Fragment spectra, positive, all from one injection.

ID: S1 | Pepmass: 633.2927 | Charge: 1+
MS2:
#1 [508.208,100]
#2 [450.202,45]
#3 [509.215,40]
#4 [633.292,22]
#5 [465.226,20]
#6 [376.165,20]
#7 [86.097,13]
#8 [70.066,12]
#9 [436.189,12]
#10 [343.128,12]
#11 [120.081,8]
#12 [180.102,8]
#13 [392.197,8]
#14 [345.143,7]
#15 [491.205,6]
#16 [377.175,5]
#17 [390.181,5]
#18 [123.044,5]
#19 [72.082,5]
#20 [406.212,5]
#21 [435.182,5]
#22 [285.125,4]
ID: Tentative composition C34H41N4O8+. Elutes at 200 s.
Peaks:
- 633.292 C34H41N4O8+ precursor
- 509.215 C27H31N3O7+•
- 508.208 C27H30N3O7+
- 450.202 C25H28N3O5+
- 435.182 C26H27O6+
- 406.212 C24H28N3O3+
- 392.197 C23H26N3O3+
- 390.181 C23H24N3O3+
- 377.175 C24H25O4+
- 376.165 C22H22N3O3+
- 180.102 C10H14NO2+
- 123.044 C7H7O2+
- 120.081 C8H10N+
- 86.097 C5H12N+
- 72.082 C4H10N+
- 70.066 C4H8N+

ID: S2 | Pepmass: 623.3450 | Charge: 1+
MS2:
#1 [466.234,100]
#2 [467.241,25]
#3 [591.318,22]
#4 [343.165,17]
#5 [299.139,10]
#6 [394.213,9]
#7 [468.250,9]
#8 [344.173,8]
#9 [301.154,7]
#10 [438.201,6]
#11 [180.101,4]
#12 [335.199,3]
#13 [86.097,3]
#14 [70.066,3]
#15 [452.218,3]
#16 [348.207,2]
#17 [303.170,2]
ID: Tentative composition C34H47N4O7+. Elutes at 199 s.
Peaks:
- 591.318 C33H43N4O6+
- 468.250 C26H34N3O5+
- 467.241 C26H33N3O5+•
- 466.234 C26H32N3O5+
- 394.213 C23H28N3O3+
- 343.165 C19H23N2O4+
- 299.139 C17H19N2O3+

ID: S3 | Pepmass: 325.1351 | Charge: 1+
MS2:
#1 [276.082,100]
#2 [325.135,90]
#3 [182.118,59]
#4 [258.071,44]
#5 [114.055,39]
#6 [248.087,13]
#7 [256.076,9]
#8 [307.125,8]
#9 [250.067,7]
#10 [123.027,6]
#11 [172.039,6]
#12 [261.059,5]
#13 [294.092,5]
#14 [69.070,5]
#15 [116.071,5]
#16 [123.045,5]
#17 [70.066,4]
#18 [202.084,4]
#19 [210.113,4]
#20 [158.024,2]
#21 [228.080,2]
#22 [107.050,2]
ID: C19H18FN2O2+; most likely C19H17FN2O2 as [M+H]+. No structure assigned. Elutes at 197 s.
Chance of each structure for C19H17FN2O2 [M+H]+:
- CNCCCC1(c2ccc(F)cc2)OC(=O)c2cc(C#N)ccc21: 43%
- CNC(=O)CCC1(c2ccc(F)cc2)OCc2cc(C#N)ccc21: 4%
- something else: 53%
Peaks:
- 325.135 C19H18FN2O2+ precursor
- 307.125 C19H16FN2O+
- 294.092 C18H13FNO2+
- 276.082 C18H11FNO+
- 258.071 C18H9FN+
- 250.067 C16H9FNO+
- 248.087 C17H11FN+
- 172.039 C10H6NO2+
- 123.045 C7H7O2+
- 116.071 C5H10NO2+
- 114.055 C5H8NO2+
- 70.066 C4H8N+
- 69.070 C5H9+

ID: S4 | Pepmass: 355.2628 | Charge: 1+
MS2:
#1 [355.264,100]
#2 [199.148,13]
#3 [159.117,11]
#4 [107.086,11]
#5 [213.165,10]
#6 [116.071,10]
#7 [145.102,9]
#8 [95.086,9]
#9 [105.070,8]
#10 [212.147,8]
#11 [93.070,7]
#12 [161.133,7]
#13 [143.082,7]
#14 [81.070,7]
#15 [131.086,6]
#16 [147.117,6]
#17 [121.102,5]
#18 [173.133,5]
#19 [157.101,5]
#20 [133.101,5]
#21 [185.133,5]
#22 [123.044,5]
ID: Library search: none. No formula scored well. By mass alone: 173.133 C13H17+, 161.133 C12H17+, 159.117 C12H15+, 157.101 C12H13+, 147.117 C11H15+, 145.102 C11H13+, 143.082 C6H11N2O2+, 133.101 C10H13+, 131.086 C10H11+, 123.044 C7H7O2+, 121.102 C9H13+, 116.071 C5H10NO2+, 107.086 C8H11+, 105.070 C8H9+, 95.086 C7H11+, 93.070 C7H9+, 81.070 C6H9+. Elutes at 204 s.

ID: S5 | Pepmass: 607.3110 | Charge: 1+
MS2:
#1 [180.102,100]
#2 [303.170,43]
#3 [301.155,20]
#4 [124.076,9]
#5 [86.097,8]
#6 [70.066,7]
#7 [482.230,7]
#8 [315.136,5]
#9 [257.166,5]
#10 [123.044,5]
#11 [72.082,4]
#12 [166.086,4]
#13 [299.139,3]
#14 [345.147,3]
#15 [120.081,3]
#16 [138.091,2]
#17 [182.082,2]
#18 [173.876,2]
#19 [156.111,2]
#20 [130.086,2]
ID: Tentative composition C33H43N4O7+. Elutes at 207 s.
Peaks:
- 482.230 C26H32N3O6+
- 303.170 C17H23N2O3+
- 301.155 C17H21N2O3+
- 257.166 C16H21N2O+
- 180.102 C10H14NO2+
- 166.086 C9H12NO2+
- 124.076 C7H10NO+
- 123.044 C7H7O2+
- 86.097 C5H12N+
- 72.082 C4H10N+
- 70.066 C4H8N+

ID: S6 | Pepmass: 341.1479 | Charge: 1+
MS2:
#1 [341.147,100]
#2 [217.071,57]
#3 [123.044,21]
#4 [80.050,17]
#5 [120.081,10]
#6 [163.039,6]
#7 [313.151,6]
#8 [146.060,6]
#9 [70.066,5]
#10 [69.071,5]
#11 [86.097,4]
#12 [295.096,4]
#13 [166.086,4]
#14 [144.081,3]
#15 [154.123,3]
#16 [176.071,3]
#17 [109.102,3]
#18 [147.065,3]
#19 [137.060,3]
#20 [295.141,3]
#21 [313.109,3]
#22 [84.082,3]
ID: Tentative composition C17H22N2NaO4+. This scan alone may not settle the call. Elutes at 190 s.
Peaks:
- 341.147 C17H22N2NaO4+ precursor
- 217.071 C10H12NNaO3+•
- 176.071 C10H10NO2+
- 166.086 C9H12NO2+
- 163.039 C9H7O3+
- 154.123 C9H16NO+
- 147.065 C6H11O4+
- 146.060 C9H8NO+
- 144.081 C10H10N+
- 137.060 C8H9O2+
- 123.044 C7H7O2+
- 120.081 C8H10N+
- 109.102 C8H13+
- 86.097 C5H12N+
- 84.082 C5H10N+
- 80.050 C5H6N+
- 70.066 C4H8N+
- 69.071 C5H9+

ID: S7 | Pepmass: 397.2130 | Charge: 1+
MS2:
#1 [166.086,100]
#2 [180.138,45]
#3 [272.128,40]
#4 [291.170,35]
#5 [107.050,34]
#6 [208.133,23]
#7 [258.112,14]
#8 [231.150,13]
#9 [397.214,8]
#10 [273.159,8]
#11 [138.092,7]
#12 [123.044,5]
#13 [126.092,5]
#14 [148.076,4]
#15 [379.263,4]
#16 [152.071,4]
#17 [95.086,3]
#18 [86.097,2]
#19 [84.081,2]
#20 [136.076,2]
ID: Tentative composition C23H29N2O4+. Elutes at 200 s.
Peaks:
- 397.214 C23H29N2O4+ precursor
- 291.170 C16H23N2O3+
- 272.128 C16H18NO3+
- 258.112 C15H16NO3+
- 231.150 C14H19N2O+
- 208.133 C12H18NO2+
- 180.138 C11H18NO+
- 166.086 C9H12NO2+
- 148.076 C9H10NO+
- 138.092 C8H12NO+
- 126.092 C7H12NO+
- 123.044 C7H7O2+
- 107.050 C7H7O+

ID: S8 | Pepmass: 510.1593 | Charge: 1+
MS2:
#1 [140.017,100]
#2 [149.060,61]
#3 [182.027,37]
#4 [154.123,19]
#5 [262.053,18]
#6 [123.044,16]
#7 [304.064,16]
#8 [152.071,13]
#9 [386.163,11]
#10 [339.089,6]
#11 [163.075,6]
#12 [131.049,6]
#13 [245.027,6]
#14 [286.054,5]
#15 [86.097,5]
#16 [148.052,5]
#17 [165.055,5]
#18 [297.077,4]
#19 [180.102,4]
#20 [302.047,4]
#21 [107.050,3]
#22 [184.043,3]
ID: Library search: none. No formula scored well. By mass alone: 154.123 C9H16NO+, 152.071 C8H10NO2+, 123.044 C7H7O2+, 86.097 C5H12N+. Elutes at 208 s.

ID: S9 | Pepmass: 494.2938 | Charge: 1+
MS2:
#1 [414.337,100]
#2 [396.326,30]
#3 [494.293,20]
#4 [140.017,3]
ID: Tentative composition C27H44NO5S+. Elutes at 208 s.
Peaks:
- 494.293 C27H44NO5S+ precursor
- 414.337 C27H44NO2+
- 396.326 C27H42NO+

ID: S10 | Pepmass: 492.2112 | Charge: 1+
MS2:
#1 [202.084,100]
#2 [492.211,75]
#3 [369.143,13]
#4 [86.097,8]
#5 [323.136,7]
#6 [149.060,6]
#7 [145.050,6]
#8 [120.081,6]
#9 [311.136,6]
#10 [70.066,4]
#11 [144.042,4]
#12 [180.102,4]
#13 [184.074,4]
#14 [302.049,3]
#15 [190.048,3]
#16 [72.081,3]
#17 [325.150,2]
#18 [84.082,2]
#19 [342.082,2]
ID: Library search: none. No formula scored well. By mass alone: 145.050 C6H9O4+, 120.081 C8H10N+, 86.097 C5H12N+. Elutes at 199 s.

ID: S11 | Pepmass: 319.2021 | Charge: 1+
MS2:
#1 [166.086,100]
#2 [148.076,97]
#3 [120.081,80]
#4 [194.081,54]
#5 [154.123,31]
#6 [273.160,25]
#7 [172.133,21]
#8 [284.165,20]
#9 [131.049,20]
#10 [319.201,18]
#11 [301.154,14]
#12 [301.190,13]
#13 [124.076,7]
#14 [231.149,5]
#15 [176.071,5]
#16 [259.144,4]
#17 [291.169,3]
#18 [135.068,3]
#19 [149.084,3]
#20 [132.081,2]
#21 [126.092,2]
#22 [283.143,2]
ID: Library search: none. Candidate ion formulas, none certain: C18H27N2O3+ 0.83. The first would be C18H26N2O3 as [M+H]+. If C18H27N2O3+: assigned ions: 301.190 C18H25N2O2+, 284.165 C18H22NO2+, 273.160 C16H21N2O2+, 231.149 C14H19N2O+, 194.081 C10H12NO3+, 176.071 C10H10NO2+, 172.133 C9H18NO2+, 166.086 C9H12NO2+, 154.123 C9H16NO+, 148.076 C9H10NO+, 131.049 C9H7O+, 124.076 C7H10NO+, 120.081 C8H10N+. Precursor loses H2O + NH3 to 284.165, C2H6O to 273.160. Elutes at 188 s.

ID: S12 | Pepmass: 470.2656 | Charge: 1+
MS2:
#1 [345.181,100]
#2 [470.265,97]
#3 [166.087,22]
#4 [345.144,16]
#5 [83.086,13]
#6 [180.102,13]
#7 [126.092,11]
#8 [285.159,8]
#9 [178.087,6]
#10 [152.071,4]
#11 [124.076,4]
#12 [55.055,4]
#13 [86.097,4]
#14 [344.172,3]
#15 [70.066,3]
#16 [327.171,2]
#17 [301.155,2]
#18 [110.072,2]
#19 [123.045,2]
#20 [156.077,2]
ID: Tentative composition C26H36N3O5+. Possibly formed in the source. Elutes at 194 s.
Peaks:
- 470.265 C26H36N3O5+ precursor
- 345.181 C19H25N2O4+
- 285.159 C17H21N2O2+
- 180.102 C10H14NO2+
- 178.087 C10H12NO2+
- 166.087 C9H12NO2+
- 126.092 C7H12NO+
- 83.086 C6H11+

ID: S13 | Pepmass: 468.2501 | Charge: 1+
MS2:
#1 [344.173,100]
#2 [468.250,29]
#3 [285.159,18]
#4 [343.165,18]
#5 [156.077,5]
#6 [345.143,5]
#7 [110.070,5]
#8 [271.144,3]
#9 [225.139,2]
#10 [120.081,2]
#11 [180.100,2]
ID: Tentative composition C26H34N3O5+. Possibly formed in the source. Elutes at 189 s.
Peaks:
- 468.250 C26H34N3O5+ precursor
- 344.173 C19H24N2O4+•
- 343.165 C19H23N2O4+
- 285.159 C17H21N2O2+
- 156.077 C6H10N3O2+

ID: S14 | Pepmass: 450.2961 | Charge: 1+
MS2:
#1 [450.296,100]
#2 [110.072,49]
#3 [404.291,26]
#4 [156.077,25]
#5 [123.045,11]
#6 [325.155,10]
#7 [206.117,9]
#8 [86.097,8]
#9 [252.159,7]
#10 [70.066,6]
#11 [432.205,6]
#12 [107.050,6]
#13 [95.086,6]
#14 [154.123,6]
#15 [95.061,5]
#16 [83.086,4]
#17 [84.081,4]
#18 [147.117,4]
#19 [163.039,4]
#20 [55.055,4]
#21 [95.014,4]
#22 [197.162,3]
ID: C24H40N3O5+; most likely C24H39N3O5 as [M+H]+. No structure assigned. Elutes at 208 s.
Peaks:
- 450.296 C24H40N3O5+ precursor
- 404.291 C23H38N3O3+
- 252.159 C14H22NO3+
- 206.117 C12H16NO2+
- 163.039 C9H7O3+
- 156.077 C6H10N3O2+
- 154.123 C9H16NO+
- 147.117 C11H15+
- 123.045 C7H7O2+
- 110.072 C5H8N3+
- 107.050 C7H7O+
- 95.086 C7H11+
- 95.061 C5H7N2+
- 95.014 C5H3O2+
- 86.097 C5H12N+
- 84.081 C5H10N+
- 83.086 C6H11+
- 70.066 C4H8N+
- 55.055 C4H7+

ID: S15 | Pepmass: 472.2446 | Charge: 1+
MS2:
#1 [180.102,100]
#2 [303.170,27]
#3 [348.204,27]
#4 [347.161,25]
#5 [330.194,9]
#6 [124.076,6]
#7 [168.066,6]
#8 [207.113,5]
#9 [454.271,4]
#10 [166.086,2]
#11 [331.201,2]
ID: Tentative composition C25H34N3O6+. This scan alone may not settle the call. Elutes at 201 s.
Peaks:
- 348.204 C19H28N2O4+•
- 347.161 C18H23N2O5+
- 303.170 C17H23N2O3+
- 207.113 C11H15N2O2+
- 180.102 C10H14NO2+
- 168.066 C8H10NO3+
- 124.076 C7H10NO+

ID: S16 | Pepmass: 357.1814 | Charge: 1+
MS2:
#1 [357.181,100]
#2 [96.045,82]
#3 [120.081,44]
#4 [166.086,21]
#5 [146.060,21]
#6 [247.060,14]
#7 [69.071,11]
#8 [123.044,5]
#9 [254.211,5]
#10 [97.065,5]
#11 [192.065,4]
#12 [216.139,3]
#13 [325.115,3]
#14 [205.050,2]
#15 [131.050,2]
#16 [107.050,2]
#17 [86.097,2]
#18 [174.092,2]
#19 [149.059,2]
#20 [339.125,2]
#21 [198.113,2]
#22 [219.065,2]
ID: C20H25N2O4+; most likely C20H24N2O4 as [M+H]+. No structure assigned. Class: Carboxylic acids and derivatives. Elutes at 194 s.
Peaks:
- 357.181 C20H25N2O4+ precursor
- 216.139 C14H18NO+
- 192.065 C10H10NO3+
- 166.086 C9H12NO2+
- 146.060 C9H8NO+
- 123.044 C7H7O2+
- 120.081 C8H10N+
- 97.065 C6H9O+
- 96.045 C5H6NO+
- 69.071 C5H9+

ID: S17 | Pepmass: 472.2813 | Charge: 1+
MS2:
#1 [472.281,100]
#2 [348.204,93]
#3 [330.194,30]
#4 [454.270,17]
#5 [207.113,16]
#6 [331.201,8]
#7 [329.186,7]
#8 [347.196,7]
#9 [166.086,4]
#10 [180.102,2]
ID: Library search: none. Candidate ion formulas, none certain: C26H38N3O5+ 0.27. Elutes at 198 s.

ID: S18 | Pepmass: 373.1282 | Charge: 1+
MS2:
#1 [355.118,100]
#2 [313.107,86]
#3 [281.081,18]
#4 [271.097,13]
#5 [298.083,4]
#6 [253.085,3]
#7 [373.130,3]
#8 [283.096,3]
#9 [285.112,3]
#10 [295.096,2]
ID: C20H21O7+; most likely C20H20O7 as [M+H]+. No structure assigned. Elutes at 193 s.
Peaks:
- 373.130 C20H21O7+ precursor
- 355.118 C20H19O6+
- 313.107 C18H17O5+
- 281.081 C17H13O4+
- 271.097 C16H15O4+

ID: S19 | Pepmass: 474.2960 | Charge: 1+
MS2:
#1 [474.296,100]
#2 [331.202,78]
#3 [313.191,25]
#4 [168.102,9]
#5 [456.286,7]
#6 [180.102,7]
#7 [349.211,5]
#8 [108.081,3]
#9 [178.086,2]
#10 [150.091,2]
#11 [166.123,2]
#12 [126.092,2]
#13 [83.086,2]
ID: Tentative composition C26H40N3O5+. This ion alone may not settle the call. Elutes at 204 s.
Peaks:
- 474.296 C26H40N3O5+ precursor
- 456.286 C26H38N3O4+
- 331.202 C19H27N2O3+
- 313.191 C19H25N2O2+
- 180.102 C10H14NO2+
- 168.102 C9H14NO2+

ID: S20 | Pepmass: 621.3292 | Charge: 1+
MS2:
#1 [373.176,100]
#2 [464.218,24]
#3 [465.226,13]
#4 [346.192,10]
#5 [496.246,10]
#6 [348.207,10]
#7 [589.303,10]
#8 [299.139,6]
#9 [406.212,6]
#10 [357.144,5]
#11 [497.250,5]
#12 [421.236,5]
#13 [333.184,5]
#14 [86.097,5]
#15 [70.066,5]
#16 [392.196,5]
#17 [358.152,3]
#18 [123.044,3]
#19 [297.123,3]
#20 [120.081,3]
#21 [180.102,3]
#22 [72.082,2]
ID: Tentative composition C34H45N4O7+. Elutes at 202 s.
Peaks:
- 589.303 C33H41N4O6+
- 496.246 C27H34N3O6+
- 464.218 C26H30N3O5+
- 406.212 C24H28N3O3+
- 392.196 C23H26N3O3+
- 373.176 C20H25N2O5+
- 348.207 C22H26N3O+
- 346.192 C22H24N3O+
- 299.139 C17H19N2O3+
- 86.097 C5H12N+
- 70.066 C4H8N+

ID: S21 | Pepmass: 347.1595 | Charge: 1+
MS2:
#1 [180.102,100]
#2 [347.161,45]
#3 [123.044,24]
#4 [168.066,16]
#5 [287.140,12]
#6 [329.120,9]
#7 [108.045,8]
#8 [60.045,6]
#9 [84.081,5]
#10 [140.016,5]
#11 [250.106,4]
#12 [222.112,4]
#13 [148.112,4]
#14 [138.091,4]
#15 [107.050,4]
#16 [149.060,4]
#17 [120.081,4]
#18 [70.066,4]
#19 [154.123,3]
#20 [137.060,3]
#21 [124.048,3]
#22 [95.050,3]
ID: Tentative composition C18H23N2O5+. This scan alone may not settle the call. Elutes at 199 s.
Peaks:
- 347.161 C18H23N2O5+ precursor
- 287.140 C16H19N2O3+
- 222.112 C12H16NO3+
- 180.102 C10H14NO2+
- 168.066 C8H10NO3+
- 148.112 C10H14N+
- 138.091 C8H12NO+
- 123.044 C7H7O2+
- 108.045 C6H6NO+
- 84.081 C5H10N+
- 60.045 C2H6NO+

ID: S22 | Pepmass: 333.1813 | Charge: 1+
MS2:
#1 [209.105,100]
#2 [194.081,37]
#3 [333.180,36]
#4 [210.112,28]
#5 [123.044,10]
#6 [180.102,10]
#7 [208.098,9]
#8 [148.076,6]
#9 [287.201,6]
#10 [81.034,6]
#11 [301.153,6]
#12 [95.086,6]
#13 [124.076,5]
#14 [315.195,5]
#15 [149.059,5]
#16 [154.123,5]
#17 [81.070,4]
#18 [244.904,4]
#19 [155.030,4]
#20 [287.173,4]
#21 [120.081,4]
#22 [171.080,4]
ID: Tentative composition C18H25N2O4+. Elutes at 200 s.
Peaks:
- 333.180 C18H25N2O4+ precursor
- 210.112 C11H16NO3+
- 209.105 C11H15NO3+•
- 208.098 C11H14NO3+
- 194.081 C10H12NO3+
- 180.102 C10H14NO2+
- 154.123 C9H16NO+
- 149.059 C9H9O2+
- 148.076 C9H10NO+
- 124.076 C7H10NO+
- 123.044 C7H7O2+
- 95.086 C7H11+
- 81.070 C6H9+
- 81.034 C5H5O+

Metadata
Source: Homo sapiens
Instrument: Q Exactive
Material: feces
Method: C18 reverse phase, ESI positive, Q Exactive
Extract: methanol-water (1:1)
Treatment: anti-inflammatory diet
Clinical group: rheumatoid arthritis
Time: visit T1
Project: Pilot Anti-inflammatory Diet in Rheumatoid Arthritis Patients with Active Disease
Tags: rheumatoid arthritis, diet
